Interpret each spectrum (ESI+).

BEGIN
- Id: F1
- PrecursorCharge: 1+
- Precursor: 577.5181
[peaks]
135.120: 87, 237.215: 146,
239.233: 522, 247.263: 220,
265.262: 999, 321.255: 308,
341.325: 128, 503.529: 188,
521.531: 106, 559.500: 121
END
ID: Composition C37H69O4+; not identified further. This scan alone may not settle the call. Much of the strong signal is not assigned to this ion. Eluted at 31.4 min.

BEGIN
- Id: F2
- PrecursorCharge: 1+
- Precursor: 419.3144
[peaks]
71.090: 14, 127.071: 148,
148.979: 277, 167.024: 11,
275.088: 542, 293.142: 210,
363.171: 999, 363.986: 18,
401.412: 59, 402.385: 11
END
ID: Composition C26H43O4+; not identified further. This scan alone may not settle the call. Much of the strong signal is not assigned to this ion. Eluted at 30.3 min.

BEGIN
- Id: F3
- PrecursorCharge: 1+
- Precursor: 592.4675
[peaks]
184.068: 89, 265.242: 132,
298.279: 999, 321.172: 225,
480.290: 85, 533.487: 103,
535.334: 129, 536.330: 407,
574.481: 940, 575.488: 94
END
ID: Tentative composition C32H67NO6P+. Eluted at 31.4 min.

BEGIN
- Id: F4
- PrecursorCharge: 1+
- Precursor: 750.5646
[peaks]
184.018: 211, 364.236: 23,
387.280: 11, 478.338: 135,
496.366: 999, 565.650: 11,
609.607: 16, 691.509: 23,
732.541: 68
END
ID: Tentative composition C40H81NO9P+. This scan alone may not settle the call. Eluted at 31.8 min.

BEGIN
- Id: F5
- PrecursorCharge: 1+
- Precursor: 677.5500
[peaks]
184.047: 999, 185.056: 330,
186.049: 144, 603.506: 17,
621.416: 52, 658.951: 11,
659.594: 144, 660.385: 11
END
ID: Tentative composition C43H74NaO4+. This ion alone may not settle the call. Much of the strong signal is not assigned to this ion. Eluted at 32.1 min.

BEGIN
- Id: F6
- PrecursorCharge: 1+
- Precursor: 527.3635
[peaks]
359.176: 123 [C21H28O3P+], 385.119: 11,
415.239: 562 [C25H36O3P+], 471.168: 12,
471.301: 999 [C29H44O3P+ (loss of C4H8)], 527.365: 11 [C33H52O3P+ precursor]
END
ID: Ion C33H52O3P+, likely [M+H]+ of C33H51O3P; structure open. Eluted at 30.9 min.
Chance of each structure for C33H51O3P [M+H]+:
CC(C)(C)OP1Oc2c(cc(C(C)(C)C)cc2C(C)(C)C)Cc2cc(C(C)(C)C)cc(C(C)(C)C)c2O1: 0.12
CCCCOP1Oc2c(cc(C(C)(C)C)cc2C(C)(C)C)Cc2cc(C(C)(C)C)cc(C(C)(C)C)c2O1 (in silico): 0.10
CC(C)COP1Oc2c(cc(C(C)(C)C)cc2C(C)(C)C)Cc2cc(C(C)(C)C)cc(C(C)(C)C)c2O1: 0.07
CCC(C)OP1Oc2c(cc(C(C)(C)C)cc2C(C)(C)C)Cc2cc(C(C)(C)C)cc(C(C)(C)C)c2O1: 0.04
not listed: 0.67

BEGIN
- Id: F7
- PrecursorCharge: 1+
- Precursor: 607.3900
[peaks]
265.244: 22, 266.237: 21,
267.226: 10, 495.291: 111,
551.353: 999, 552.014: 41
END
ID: Tentative composition C38H56O4P+. This scan alone may not settle the call. Much of the strong signal is not assigned to this ion. Eluted at 31.0 min.

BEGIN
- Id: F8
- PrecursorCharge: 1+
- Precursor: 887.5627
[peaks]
282.974: 440, 341.351: 40,
343.388: 29, 603.379: 28,
605.662: 204, 627.569: 999 [C42H75O3+],
645.660: 40, 852.781: 20,
869.684: 80, 870.756: 17
END
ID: Ion C47H84O13P+, likely [M+H]+ of C47H83O13P; structure open. This scan alone may not settle the call. Eluted at 31.6 min.

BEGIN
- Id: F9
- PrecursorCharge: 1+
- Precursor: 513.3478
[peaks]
270.278: 31, 289.098: 13,
298.310: 50, 299.313: 11,
316.321: 15, 345.161: 197 [C20H26O3P+],
401.223: 824 [C24H34O3P+], 457.286: 999 [C28H42O3P+ (loss of C4H8)],
513.348: 262 [C32H50O3P+ precursor]
END
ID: Tentative composition C32H50O3P+. Eluted at 30.3 min.
Chance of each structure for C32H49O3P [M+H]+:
CC(C)COp1oc2c(C(C)(C)C)cc(C(C)(C)C)cc2c2cc(C(C)(C)C)cc(C(C)(C)C)c2o1: 0.12
CCCCOp1oc2c(C(C)(C)C)cc(C(C)(C)C)cc2c2cc(C(C)(C)C)cc(C(C)(C)C)c2o1 (in silico): 0.08
CC(C)COp1oc2c(CC(C)C)cc(CC(C)C)cc2c2cc(CC(C)C)cc(CC(C)C)c2o1: 0.04
not listed: 0.76

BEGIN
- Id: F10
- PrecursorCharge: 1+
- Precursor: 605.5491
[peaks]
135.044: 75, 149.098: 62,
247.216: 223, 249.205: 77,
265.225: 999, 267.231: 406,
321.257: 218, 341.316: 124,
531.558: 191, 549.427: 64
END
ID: Tentative composition C39H73O4+. Eluted at 31.5 min.

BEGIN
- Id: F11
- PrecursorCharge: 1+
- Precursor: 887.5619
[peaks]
269.224: 23, 282.984: 475,
341.270: 49 [C20H37O4+], 343.223: 38,
605.586: 228, 627.580: 999,
645.499: 48 [C38H71NaO4P+], 869.019: 18,
869.686: 84, 870.697: 21
END
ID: Ion C45H85NaO13P+, likely [M+Na]+ of C45H85O13P; structure open. Class: Glycerophospholipids. This scan alone may not settle the call. Eluted at 30.6 min.

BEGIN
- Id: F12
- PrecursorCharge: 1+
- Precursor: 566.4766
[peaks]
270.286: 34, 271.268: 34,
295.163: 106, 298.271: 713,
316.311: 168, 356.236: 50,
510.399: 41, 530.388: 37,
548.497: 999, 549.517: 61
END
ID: Tentative composition C34H64NO5+. This scan alone may not settle the call. Much of the strong signal is not assigned to this ion. Eluted at 30.3 min.

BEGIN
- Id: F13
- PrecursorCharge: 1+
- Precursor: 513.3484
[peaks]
270.279: 28, 345.161: 18,
401.223: 229 [C24H34O3P+], 456.199: 10,
457.286: 999 [C28H42O3P+ (loss of C4H8)], 513.348: 182 [C32H50O3P+ precursor]
END
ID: Tentative composition C32H50O3P+. Eluted at 31.6 min.
Chance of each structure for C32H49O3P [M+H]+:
CC(C)COp1oc2c(C(C)(C)C)cc(C(C)(C)C)cc2c2cc(C(C)(C)C)cc(C(C)(C)C)c2o1: 0.12
CCCCOp1oc2c(C(C)(C)C)cc(C(C)(C)C)cc2c2cc(C(C)(C)C)cc(C(C)(C)C)c2o1 (in silico): 0.08
CC(C)COp1oc2c(CC(C)C)cc(CC(C)C)cc2c2cc(CC(C)C)cc(CC(C)C)c2o1: 0.04
not listed: 0.76

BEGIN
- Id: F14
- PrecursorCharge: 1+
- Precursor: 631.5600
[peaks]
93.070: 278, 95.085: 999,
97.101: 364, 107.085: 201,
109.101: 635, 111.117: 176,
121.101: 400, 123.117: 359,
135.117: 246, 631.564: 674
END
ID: By mass alone: 135.117 C10H15+, 123.117 C9H15+, 121.101 C9H13+, 111.117 C8H15+, 109.101 C8H13+, 107.085 C8H11+, 97.101 C7H13+, 95.085 C7H11+, 93.070 C7H9+. Candidate ion formulas, none certain: C36H75N2O6+ (96% of fragment height). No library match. Eluted at 31.9 min.

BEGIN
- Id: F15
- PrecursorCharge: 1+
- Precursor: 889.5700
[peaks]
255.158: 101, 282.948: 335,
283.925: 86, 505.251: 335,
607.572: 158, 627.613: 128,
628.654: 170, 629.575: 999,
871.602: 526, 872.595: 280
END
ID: A weak lead: PI 36:1, C45H85O13P, [M+Na]+. The selected precursor is its M+2 isotope peak. Eluted at 30.5 min.

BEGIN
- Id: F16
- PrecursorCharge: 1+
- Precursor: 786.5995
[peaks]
183.980: 999, 184.910: 26,
392.349: 23, 522.347: 44,
601.499: 303, 632.677: 54,
645.576: 69, 727.486: 89,
768.589: 683 [C44H83NO7P+ (loss of H2O)], 769.531: 57
END
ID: Tentative composition C44H85NO8P+. Eluted at 31.0 min.

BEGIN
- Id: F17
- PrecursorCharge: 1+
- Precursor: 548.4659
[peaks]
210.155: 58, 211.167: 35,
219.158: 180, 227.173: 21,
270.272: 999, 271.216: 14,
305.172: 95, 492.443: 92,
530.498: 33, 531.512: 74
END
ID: Tentative composition C34H62NO4+. This scan alone may not settle the call. Much of the strong signal is not assigned to this ion. Eluted at 30.3 min.

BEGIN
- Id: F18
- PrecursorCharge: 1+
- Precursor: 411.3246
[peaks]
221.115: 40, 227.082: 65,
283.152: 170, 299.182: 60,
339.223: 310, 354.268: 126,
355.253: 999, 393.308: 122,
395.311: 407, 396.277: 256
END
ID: Tentative composition C28H43O2+. This scan alone may not settle the call. Much of the strong signal is not assigned to this ion. Eluted at 31.7 min.

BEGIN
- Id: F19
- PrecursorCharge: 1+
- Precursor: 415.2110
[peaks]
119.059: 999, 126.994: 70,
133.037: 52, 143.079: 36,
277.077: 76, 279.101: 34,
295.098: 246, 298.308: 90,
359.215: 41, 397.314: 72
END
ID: Tentative composition C24H31O6+. This scan alone may not settle the call. Much of the strong signal is not assigned to this ion. Eluted at 31.9 min.

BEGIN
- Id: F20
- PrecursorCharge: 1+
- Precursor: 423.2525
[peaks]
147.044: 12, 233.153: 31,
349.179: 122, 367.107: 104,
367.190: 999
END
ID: Precursor loses C4H8 to 367.190. Candidate ion formulas, none certain: C27H35O4+ (83% of fragment height). If C27H35O4+: main product ions: 367.190 C23H27O4+, 349.179 C23H25O3+. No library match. Eluted at 31.2 min.

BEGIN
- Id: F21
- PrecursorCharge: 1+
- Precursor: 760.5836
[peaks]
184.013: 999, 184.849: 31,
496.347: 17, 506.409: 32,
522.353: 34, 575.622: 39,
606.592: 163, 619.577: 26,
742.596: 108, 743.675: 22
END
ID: Tentative composition C42H83NO8P+. This scan alone may not settle the call. Eluted at 30.3 min.

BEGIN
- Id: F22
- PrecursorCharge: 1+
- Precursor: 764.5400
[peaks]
184.028: 999 [C8H9O3P+•], 185.014: 28,
218.063: 62, 401.248: 32,
497.412: 28, 579.568: 186 [C38H75O3+],
605.606: 44, 623.550: 64 [C39H76O3P+],
745.714: 39, 746.623: 148
END
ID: Tentative composition C40H79NO10P+. This scan alone may not settle the call. Eluted at 31.1 min.

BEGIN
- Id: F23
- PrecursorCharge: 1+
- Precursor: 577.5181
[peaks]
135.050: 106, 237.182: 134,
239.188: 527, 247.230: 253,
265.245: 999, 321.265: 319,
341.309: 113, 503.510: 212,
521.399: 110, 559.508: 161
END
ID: Composition C37H69O4+; not identified further. This scan alone may not settle the call. Much of the strong signal is not assigned to this ion. Eluted at 30.3 min.

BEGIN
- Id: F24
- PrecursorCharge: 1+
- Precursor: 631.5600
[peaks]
93.070: 199 [C7H9+], 95.085: 999 [C7H11+],
97.101: 366 [C7H13+], 107.085: 178 [C8H11+],
109.101: 655 [C8H13+], 121.101: 308 [C9H13+],
123.117: 340 [C9H15+], 135.117: 273 [C10H15+],
341.304: 482 [C21H41O3+], 631.565: 927 [C41H75O4+ precursor]
END
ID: Ion C41H75O4+, likely [M+H-H2O]+ of C41H76O5; structure open. Eluted at 30.5 min.

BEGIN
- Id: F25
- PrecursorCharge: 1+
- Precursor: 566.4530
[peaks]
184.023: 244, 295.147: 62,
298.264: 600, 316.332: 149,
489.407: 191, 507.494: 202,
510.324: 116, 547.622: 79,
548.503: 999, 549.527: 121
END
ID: Composition C30H65NO6P+; not identified further. This scan alone may not settle the call. Eluted at 31.4 min.

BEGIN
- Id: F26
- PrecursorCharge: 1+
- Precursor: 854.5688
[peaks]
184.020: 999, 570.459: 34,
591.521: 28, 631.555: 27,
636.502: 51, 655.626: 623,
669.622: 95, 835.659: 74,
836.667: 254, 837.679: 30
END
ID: Tentative composition C50H81NO8P+. This scan alone may not settle the call. Eluted at 31.8 min.

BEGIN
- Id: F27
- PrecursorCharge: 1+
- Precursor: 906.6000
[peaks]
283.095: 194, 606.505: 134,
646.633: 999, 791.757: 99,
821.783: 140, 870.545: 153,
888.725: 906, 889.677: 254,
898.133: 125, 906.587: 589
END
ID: Tentative composition C47H87NO13P+. The selected precursor is its M+2 isotope peak. Eluted at 31.8 min.

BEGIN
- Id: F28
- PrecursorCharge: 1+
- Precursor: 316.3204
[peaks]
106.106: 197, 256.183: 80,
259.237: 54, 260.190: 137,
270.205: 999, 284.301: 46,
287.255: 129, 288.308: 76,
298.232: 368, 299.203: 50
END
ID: Tentative composition C19H42NO2+. Much of the strong signal is not assigned to this ion. Eluted at 30.8 min.

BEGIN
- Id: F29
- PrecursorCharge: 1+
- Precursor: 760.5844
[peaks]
184.048: 999, 496.316: 15,
506.456: 146 [C32H60NO3+], 522.387: 63,
575.538: 40 [C38H71O3+], 605.634: 20,
606.592: 222, 619.512: 28,
742.597: 82, 743.561: 23
END
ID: Ion C42H83NO8P+, likely [M+H]+ of C42H82NO8P; structure open. Eluted at 31.4 min.

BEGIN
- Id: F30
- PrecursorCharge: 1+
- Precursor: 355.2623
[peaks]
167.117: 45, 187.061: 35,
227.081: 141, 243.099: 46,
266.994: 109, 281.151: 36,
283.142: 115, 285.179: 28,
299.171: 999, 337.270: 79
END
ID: Tentative composition C24H35O2+. This scan alone may not settle the call. Much of the strong signal is not assigned to this ion. Eluted at 31.7 min.

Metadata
Source: Homo sapiens
Mass spectrometer: LTQ Orbitrap Velos
Study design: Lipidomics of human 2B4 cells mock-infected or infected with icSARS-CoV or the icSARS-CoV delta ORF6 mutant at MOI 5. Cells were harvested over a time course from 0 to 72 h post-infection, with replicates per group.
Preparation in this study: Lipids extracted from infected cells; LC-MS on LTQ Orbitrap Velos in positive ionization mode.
Time: 36 h post-infection
Material: cells
Method: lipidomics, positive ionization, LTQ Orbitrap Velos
Treatment: icSARS-CoV infection
Strain: 2B4
Dose: MOI 5
Project: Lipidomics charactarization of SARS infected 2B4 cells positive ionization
Tags: proteomics
